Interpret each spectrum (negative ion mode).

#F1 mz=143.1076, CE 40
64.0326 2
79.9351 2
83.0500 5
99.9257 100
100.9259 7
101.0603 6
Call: Likely formula C8H16O2 ([M-H]-, ion C8H15O2-). Much of the strong signal is not assigned to this ion. Observed at 635 s.

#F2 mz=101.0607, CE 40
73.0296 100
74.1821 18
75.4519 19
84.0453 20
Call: Best ion formula, uncertain: C5H9O2-. May be an in-source fragment. Observed at 634 s.

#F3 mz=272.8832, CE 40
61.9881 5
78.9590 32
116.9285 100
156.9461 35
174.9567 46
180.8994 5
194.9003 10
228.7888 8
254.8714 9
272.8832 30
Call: Likely inorganic or metal-containing ion. The spectrum may be mixed. Observed at 637 s.

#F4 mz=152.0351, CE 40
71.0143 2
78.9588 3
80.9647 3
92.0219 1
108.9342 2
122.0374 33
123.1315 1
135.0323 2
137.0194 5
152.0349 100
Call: Likely formula C7H7NO3 ([M-H]-, ion C7H6NO3-). Observed at 636 s.

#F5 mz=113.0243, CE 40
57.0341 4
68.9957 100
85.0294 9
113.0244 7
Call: Main product ions: 85.0294 C4H5O2-, 57.0341 C3H5O-. Likely formula C5H6O3 ([M-H]-, ion C5H5O3-). Much of the strong signal is not assigned to this ion. The spectrum may be mixed. Observed at 635 s.

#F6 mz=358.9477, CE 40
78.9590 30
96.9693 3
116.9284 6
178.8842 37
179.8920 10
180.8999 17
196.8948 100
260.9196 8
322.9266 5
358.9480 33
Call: Likely inorganic or metal-containing ion. Observed at 636 s.

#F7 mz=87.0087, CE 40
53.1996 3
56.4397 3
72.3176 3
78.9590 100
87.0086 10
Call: Composition C3H3O3-; not identified further. May be an in-source fragment. The spectrum may be mixed. Observed at 634 s.

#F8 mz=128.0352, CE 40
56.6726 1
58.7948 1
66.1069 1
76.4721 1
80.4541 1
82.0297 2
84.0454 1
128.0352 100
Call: Composition C5H6NO3-; not identified further. Observed at 634 s.

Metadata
Instrument: Thermo Q Exactive HF-X Orbitrap
This injection: method: data-dependent MS/MS, negative mode; run type: pooled QC; chromatography: HILIC; SeQuant ZIC- pHILIC (150 x 2.1mm,5um); material: Brain
Project: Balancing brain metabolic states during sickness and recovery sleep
